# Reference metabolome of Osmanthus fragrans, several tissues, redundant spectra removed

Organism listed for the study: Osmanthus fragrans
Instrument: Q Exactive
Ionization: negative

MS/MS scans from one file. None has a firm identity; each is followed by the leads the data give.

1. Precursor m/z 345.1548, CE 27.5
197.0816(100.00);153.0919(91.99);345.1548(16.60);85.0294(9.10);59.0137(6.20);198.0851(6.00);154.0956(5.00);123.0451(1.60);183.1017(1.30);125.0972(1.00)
Best ion formula, uncertain: C16H25O8-.
Assigned peaks: 59.0137: C2H3O2-; 85.0294: C4H5O2-; 153.0919: C9H13O2- (loss of C7H12O6); 197.0816: C10H13O4- (loss of C6H12O4); 345.1548: precursor

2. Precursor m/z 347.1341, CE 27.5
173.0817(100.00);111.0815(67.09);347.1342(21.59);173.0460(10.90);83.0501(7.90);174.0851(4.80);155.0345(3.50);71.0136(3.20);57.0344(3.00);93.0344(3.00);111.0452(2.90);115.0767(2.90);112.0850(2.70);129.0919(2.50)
Best ion formula, uncertain: C15H23O9-.
Assigned peaks: 83.0501: C5H7O-; 111.0815: C7H11O-; 173.0460: C7H9O5- (loss of C8H14O4); 173.0817: C8H13O4- (loss of C7H10O5); 347.1342: precursor

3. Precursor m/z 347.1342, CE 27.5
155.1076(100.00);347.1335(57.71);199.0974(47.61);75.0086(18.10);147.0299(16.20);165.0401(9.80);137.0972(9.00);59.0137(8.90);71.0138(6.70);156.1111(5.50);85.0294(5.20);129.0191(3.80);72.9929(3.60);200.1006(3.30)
Low-mass fragments fit 137.0972 C9H13O-, 85.0294 C4H5O2-, 75.0086 C2H3O3-, 71.0138 C3H3O2-, 59.0137 C2H3O2-. No formula scored well. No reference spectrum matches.

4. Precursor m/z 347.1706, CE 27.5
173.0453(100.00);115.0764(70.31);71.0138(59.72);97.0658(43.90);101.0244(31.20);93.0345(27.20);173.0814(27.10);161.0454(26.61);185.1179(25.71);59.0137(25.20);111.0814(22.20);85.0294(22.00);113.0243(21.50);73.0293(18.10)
Best ion formula, uncertain: C16H27O8-.
Assigned peaks: 59.0137: C2H3O2-; 71.0138: C3H3O2-; 73.0293: C3H5O2-; 85.0294: C4H5O2-; 93.0345: C6H5O-; 97.0658: C6H9O-; 101.0244: C4H5O3-; 111.0814: C7H11O-; 113.0243: C5H5O3-; 115.0764: C6H11O2-; 161.0454: C6H9O5- (loss of C10H18O3); 173.0453: C7H9O5- (loss of C9H18O3); 173.0814: C8H13O4- (loss of C8H14O4); 185.1179: C10H17O3- (loss of C6H10O5)

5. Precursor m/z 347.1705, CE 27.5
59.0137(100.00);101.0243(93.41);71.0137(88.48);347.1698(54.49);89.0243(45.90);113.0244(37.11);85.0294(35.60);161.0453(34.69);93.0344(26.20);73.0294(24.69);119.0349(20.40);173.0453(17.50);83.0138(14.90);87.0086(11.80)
Candidate ion formulas, none certain: C16H27O8- (84% of fragment height). If C16H27O8-: assigned ions: 173.0453 C7H9O5-, 161.0453 C6H9O5-, 119.0349 C4H7O4-, 113.0244 C5H5O3-, 101.0243 C4H5O3-, 93.0344 C6H5O-, 89.0243 C3H5O3-, 87.0086 C3H3O3-, 85.0294 C4H5O2-, 83.0138 C4H3O2-, 73.0294 C3H5O2-, 71.0137 C3H3O2-, 59.0137 C2H3O2-. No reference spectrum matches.

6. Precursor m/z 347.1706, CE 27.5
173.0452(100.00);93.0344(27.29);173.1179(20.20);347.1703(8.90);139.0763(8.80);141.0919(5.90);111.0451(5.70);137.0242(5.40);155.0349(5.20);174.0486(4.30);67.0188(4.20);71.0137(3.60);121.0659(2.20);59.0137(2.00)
Low-mass fragments fit 111.0451 C6H7O2-, 93.0344 C6H5O-. No formula scored well. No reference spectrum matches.

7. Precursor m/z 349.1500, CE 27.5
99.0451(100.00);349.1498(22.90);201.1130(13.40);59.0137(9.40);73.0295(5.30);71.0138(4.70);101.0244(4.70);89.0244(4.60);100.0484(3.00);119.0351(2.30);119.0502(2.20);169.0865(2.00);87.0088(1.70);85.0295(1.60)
Best ion formula, uncertain: C15H25O9-.
Assigned peaks: 59.0137: C2H3O2-; 71.0138: C3H3O2-; 73.0295: C3H5O2-; 89.0244: C3H5O3-; 99.0451: C5H7O2-; 101.0244: C4H5O3-; 201.1130: C10H17O4- (loss of C5H8O5); 349.1498: precursor
Candidates for C15H26O9 [M-H]-, with the chance of each: C=CCOC1OC(CO)C(O)C(OC2OC(C)C(O)CC2O)C1O (16%); C#CCOCCOCCOCCOC1OC(CO)C(O)C(O)C1O (10%); none of these (74%)

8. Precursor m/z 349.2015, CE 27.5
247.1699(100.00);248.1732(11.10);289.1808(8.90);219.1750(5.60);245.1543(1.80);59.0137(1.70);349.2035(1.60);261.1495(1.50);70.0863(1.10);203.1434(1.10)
Best ion formula, uncertain: C20H29O5-.

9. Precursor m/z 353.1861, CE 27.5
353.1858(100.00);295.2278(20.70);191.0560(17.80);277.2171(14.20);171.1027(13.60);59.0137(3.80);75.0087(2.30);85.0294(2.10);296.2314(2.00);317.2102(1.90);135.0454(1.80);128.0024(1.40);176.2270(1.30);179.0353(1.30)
Low-mass fragments fit 171.1027 C9H15O3-, 85.0294 C4H5O2-, 75.0087 C2H3O3-, 59.0137 C2H3O2-. No formula scored well. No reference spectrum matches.

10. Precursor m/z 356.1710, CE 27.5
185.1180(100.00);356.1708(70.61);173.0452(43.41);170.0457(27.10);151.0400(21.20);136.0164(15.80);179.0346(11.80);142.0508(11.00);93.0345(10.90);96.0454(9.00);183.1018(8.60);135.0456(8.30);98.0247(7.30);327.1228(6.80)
Low-mass fragments fit 151.0400 C8H7O3-, 142.0508 C6H8NO3-, 98.0247 C4H4NO2-, 96.0454 C5H6NO-, 93.0345 C6H5O-. No formula scored well. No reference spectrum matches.

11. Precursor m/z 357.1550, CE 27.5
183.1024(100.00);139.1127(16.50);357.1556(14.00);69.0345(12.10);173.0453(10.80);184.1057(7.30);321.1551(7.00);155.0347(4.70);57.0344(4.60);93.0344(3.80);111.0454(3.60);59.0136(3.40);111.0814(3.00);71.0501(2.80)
Likely formula C17H26O8 ([M-H]-, ion C17H25O8-).
Assigned peaks: 57.0344: C3H5O-; 69.0345: C4H5O-; 139.1127: C9H15O-; 155.0347: C7H7O4-; 173.0453: C7H9O5- (loss of C10H16O3); 183.1024: C10H15O3- (loss of C7H10O5); 357.1556: precursor

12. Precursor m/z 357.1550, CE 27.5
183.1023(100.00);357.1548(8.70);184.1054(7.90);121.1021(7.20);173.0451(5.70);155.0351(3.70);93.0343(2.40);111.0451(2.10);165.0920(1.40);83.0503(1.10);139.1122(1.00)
Likely formula C17H26O8 ([M-H]-, ion C17H25O8-).
Assigned peaks: 121.1021: C9H13-; 173.0451: C7H9O5- (loss of C10H16O3); 183.1023: C10H15O3- (loss of C7H10O5); 357.1548: precursor

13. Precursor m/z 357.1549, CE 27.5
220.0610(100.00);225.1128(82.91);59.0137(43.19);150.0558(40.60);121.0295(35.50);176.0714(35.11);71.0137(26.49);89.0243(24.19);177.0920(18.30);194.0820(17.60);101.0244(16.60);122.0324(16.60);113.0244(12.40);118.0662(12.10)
Neutral losses: C5H8O4 to 225.1128, C6H12O6 to 177.0920. Low-mass fragments fit 118.0662 C8H8N-, 113.0244 C5H5O3-, 101.0244 C4H5O3-, 89.0243 C3H5O3-, 71.0137 C3H3O2-, 59.0137 C2H3O2-. No formula scored well. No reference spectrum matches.

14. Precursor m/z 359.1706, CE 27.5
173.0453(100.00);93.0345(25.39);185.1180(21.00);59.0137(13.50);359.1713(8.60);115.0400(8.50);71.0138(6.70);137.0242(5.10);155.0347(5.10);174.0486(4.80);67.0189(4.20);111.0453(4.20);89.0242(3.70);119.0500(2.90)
Low-mass fragments fit 115.0400 C5H7O3-, 93.0345 C6H5O-, 71.0138 C3H3O2-, 59.0137 C2H3O2-. No formula scored well. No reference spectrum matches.

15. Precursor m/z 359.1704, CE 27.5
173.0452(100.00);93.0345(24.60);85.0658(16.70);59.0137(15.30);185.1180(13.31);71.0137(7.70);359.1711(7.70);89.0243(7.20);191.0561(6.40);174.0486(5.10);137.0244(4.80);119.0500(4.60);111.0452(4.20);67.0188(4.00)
Low-mass fragments fit 93.0345 C6H5O-, 89.0243 C3H5O3-, 85.0658 C5H9O-, 71.0137 C3H3O2-, 59.0137 C2H3O2-. No formula scored well. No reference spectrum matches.
